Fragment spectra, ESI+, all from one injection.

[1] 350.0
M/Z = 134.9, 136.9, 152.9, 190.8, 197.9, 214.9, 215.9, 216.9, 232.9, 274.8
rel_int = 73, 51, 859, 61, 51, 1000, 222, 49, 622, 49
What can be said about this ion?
Likely inorganic or metal-containing ion. (p = 0.80). Retention 3.7 min.

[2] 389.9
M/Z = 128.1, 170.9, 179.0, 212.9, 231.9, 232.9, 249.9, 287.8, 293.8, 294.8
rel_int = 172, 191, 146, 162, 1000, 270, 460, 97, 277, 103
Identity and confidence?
Likely inorganic or metal-containing ion. (p = 0.65). Retention 3.7 min.

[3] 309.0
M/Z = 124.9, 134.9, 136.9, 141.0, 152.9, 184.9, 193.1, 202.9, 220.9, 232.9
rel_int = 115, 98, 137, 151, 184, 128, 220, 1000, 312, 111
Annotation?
Likely inorganic or metal-containing ion. (p = 0.65). Retention 3.7 min.

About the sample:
Acquired on: 6530 QTOF
Run type: blank
Dataset: sildenafil human invitro metabolites as time
Keywords: sildenafil, metabolism
